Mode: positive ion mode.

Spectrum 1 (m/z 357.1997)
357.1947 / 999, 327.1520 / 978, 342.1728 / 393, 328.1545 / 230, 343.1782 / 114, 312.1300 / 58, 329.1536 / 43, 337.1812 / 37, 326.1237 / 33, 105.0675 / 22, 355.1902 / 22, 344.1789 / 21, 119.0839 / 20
Ranked ion formulas (unconfirmed): C24H25N2O+ (score 0.58, explains 38%); C23H30ClO+ (score 0.10, explains 43%); C22H30O2P+ (score 0.09, explains 43%). The first would be C24H24N2O as [M+H]+. RT 12.6 min.

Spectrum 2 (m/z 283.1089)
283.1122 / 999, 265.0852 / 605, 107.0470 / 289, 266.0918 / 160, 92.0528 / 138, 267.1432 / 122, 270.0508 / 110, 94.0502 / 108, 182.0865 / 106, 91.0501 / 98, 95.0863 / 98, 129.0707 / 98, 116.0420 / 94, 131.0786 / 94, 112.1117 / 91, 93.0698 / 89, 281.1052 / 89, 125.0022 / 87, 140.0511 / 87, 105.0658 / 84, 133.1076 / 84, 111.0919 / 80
Small ions: 129.0707 C10H9+, 112.1117 C7H14N+, 111.0919 C6H11N2+, 105.0658 C3H9N2O2+, 95.0863 C7H11+, 93.0698 C7H9+. RT 12.7 min.

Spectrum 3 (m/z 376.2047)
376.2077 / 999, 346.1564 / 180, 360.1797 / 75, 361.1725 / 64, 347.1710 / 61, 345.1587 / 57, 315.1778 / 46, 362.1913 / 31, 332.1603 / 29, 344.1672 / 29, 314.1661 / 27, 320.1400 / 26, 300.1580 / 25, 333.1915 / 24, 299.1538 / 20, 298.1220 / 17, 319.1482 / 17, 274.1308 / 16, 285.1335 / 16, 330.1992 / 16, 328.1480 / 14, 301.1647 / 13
Precursor loses CH5N to 345.1587, C4H8 to 320.1400. RT 12.7 min.

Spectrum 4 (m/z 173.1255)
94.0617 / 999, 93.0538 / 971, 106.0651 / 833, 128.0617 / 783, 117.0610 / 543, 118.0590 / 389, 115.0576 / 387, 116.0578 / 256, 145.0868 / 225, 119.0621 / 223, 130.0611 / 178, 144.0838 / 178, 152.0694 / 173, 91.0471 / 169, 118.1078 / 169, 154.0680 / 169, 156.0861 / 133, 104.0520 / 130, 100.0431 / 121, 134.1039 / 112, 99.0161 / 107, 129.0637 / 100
Precursor loses C4H8 to 117.0610. RT 12.9 min.

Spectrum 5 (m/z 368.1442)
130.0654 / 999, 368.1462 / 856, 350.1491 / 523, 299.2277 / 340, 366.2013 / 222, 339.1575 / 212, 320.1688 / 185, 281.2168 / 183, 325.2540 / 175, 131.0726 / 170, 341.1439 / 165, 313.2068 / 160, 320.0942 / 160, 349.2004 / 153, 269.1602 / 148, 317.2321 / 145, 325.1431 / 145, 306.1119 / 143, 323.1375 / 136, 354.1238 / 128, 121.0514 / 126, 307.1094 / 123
Small ions: 130.0654 C9H8N+. Possible markers: 130.0654 (indole methylene). RT 13.0 min.

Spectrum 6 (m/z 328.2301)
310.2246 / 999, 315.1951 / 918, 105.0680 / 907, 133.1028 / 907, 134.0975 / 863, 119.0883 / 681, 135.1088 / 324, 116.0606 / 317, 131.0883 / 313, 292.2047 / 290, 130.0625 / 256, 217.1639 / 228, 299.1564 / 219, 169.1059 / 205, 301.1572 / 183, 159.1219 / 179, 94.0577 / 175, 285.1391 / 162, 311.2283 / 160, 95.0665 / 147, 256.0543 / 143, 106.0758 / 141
Ion C21H30NO2+, likely [M+H]+ of C21H29NO2; structure open. Much of the strong signal is not assigned to this ion. RT 13.0 min.

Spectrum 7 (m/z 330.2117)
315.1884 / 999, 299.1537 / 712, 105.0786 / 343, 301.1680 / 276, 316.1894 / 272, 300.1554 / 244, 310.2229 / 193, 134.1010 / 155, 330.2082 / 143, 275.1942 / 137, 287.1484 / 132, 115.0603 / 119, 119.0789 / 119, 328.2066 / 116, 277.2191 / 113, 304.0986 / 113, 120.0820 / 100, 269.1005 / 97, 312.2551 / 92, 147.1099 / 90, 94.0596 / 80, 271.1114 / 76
Small ions: 120.0820 C8H10N+. Ranked ion formulas (unconfirmed): C17H32NO3S+ (score 0.14, explains 36%). RT 13.0 min.

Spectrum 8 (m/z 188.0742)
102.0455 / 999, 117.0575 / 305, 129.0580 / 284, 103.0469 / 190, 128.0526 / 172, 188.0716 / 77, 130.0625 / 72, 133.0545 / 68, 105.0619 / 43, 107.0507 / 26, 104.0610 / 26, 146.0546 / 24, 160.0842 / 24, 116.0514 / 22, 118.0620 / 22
Precursor loses C2H4O2 to 128.0526. Ranked ion formulas (unconfirmed): C8H14NO2S+ (score 0.09, explains 46%). RT 13.1 min.

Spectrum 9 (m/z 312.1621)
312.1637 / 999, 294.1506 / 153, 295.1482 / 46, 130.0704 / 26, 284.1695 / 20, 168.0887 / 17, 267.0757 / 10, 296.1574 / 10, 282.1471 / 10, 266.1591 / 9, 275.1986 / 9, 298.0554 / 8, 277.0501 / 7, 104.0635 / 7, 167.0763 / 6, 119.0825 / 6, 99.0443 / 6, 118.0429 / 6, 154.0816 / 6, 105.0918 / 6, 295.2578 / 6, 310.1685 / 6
Precursor loses H2O to 294.1506. Ranked ion formulas (unconfirmed): C11H26N3O5S+ (score 0.18, explains 47%). RT 13.1 min.

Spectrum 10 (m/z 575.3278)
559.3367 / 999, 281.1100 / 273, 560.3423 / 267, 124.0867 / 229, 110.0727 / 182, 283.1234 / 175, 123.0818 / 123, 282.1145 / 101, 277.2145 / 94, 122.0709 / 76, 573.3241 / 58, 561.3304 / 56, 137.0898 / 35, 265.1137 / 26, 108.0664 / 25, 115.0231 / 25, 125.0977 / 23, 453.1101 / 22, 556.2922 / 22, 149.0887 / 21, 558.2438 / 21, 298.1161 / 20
Small ions: 123.0818 C8H11O+, 122.0709 C6H8N3+. RT 13.1 min.

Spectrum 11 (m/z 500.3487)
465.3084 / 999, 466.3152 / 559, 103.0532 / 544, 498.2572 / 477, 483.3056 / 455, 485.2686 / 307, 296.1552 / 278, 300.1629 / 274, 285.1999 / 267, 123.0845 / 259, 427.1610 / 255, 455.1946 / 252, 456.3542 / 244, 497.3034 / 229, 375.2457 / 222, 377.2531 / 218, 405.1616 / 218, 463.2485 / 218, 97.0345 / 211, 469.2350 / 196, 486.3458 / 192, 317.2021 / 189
Precursor loses H2O + NH3 to 465.3084, CO2 to 456.3542. RT 13.2 min.

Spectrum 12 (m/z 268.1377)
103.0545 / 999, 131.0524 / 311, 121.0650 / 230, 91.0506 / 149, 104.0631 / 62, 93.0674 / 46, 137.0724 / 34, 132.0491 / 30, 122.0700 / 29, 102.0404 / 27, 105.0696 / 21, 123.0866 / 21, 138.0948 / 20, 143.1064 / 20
Small ions: 103.0545 C8H7+. Ranked ion formulas (unconfirmed): C14H22NO2S+ (score 0.20, explains 56%). RT 13.2 min.

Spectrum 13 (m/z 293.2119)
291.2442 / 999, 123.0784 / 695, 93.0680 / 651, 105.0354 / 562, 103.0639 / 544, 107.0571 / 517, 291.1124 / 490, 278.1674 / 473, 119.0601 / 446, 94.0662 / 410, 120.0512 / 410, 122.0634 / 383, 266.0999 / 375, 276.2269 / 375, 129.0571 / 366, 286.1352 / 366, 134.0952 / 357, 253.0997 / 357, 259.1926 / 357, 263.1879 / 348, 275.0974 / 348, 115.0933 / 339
Not annotated. RT 13.3 min.

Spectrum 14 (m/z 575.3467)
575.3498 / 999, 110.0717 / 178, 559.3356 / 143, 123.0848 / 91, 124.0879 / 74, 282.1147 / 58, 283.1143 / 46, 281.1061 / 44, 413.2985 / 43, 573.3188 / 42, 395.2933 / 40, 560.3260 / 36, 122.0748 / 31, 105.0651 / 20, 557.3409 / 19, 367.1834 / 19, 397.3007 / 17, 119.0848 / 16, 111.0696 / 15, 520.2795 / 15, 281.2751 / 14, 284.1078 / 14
Small ions: 105.0651 C3H9N2O2+. RT 13.3 min.

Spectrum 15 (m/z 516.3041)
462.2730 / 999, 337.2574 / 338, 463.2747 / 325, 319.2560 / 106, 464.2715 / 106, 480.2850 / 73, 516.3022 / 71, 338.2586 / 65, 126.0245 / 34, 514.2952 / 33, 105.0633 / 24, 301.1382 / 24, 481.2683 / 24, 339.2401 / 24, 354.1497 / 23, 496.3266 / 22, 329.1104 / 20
Ion C26H46NO7S+, likely [M+H]+ of C26H45NO7S; structure open. RT 13.4 min.

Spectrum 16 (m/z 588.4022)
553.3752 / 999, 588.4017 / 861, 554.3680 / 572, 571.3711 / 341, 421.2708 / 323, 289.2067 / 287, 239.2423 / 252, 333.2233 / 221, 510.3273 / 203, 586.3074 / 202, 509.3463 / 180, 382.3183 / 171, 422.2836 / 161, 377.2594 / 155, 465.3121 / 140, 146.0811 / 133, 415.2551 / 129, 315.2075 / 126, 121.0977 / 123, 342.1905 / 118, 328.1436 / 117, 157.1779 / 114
Precursor loses NH3 to 571.3711. Small ions: 146.0811 C6H12NO3+. RT 13.4 min.

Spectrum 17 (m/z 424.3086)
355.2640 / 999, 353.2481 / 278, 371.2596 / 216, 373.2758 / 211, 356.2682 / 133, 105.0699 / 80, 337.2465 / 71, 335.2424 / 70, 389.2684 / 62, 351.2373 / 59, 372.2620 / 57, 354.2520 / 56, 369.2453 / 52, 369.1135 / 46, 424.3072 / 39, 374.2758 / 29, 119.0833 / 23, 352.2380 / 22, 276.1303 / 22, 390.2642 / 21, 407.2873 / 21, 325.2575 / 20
Ion formula C24H42NO5+; adduct and structure open. RT 13.7 min.

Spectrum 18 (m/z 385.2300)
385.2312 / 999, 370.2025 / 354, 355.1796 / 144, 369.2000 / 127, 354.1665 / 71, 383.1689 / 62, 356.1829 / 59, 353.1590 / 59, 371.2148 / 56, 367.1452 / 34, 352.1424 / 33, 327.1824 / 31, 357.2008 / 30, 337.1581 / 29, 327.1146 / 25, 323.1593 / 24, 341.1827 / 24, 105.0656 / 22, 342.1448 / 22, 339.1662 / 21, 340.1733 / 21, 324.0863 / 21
Ion C26H29N2O+, likely [M+H]+ of C26H28N2O; structure open. (p = 0.81). RT 13.7 min.
Peak assignments: 355.1796 C24H23N2O+ loss of C2H6; 370.2025 C25H26N2O+•; 371.2148 C25H27N2O+ loss of CH2; 385.2312 C26H29N2O+ precursor

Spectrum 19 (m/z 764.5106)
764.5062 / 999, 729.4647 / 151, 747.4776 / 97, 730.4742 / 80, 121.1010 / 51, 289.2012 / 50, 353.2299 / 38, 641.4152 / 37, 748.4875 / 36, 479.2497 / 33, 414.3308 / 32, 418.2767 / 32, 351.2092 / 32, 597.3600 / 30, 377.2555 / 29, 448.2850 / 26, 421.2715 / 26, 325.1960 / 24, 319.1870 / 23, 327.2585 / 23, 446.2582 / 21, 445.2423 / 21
Precursor loses NH3 to 747.4776, H2O + NH3 to 729.4647. Small ions: 121.1010 C9H13+. RT 13.9 min.

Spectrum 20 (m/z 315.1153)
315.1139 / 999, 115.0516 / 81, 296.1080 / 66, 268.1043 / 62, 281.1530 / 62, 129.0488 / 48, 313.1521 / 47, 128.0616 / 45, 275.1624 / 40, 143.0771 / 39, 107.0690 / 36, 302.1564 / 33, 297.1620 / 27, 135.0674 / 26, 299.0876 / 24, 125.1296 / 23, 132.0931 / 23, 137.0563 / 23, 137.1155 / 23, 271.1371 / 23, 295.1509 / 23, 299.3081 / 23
Best ion formula, uncertain: C20H15N2O2+. RT 13.9 min.

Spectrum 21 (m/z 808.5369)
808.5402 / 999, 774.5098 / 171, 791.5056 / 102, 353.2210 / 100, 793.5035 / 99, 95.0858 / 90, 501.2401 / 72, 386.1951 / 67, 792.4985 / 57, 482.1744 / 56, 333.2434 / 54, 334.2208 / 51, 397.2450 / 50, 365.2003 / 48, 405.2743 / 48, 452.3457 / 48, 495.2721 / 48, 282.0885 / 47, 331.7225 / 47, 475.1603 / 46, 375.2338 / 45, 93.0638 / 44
Precursor loses NH3 to 791.5056. Small ions: 95.0858 C7H11+. RT 14.0 min.

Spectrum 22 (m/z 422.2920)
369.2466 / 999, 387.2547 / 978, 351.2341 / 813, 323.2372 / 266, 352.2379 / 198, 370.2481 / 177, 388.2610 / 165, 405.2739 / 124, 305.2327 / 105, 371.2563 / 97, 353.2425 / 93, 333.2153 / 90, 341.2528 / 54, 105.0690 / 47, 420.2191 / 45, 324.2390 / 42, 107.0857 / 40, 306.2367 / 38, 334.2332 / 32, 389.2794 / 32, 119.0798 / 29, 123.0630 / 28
Ion C24H40NO5+, likely [M+NH4]+ of C24H36O5; structure open. (p = 0.94). RT 14.0 min.
Peak assignments: 105.0690 C8H9+; 107.0857 C8H11+; 305.2327 C16H33O5+; 323.2372 C23H31O+ loss of CH9NO4; 351.2341 C24H31O2+ loss of H9NO3; 387.2547 C24H35O4+ loss of H2O + NH3
Structure candidates for C24H36O5 [M+NH4]+, most likely first: 3a-7,12-diketo-cholanic-acid, CC(CCC(=O)O)C1CCC2C3C(=O)CC4CC(O)CCC4(C)C3CC(=O)C12C (0.15); 3alpha,12alpha-Dihydroxy-6-oxo-5beta-chol-7-en-24-oic Acid, CC(CCC(=O)O)C1CCC2C3=CC(=O)C4CC(O)CCC4(C)C3CC(O)C21C (0.06); 6,7-diketolithocholic acid, CC(CCC(=O)O)C1CCC2C3C(=O)C(=O)C4CC(O)CCC4(C)C3CCC12C (0.05); none of these (0.74)

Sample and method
Mass spectrometer: micrOTOF-Q II
Study design: Marine bacterial isolates were grown in A1 liquid medium and extracted with ethyl acetate for molecular networking. The runs cover different isolates plus a medium control.
Preparation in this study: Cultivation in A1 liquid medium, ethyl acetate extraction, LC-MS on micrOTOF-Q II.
Sample metadata: material: culture extract; medium: A1 liquid medium; extract: ethyl acetate; run type: medium control
Project: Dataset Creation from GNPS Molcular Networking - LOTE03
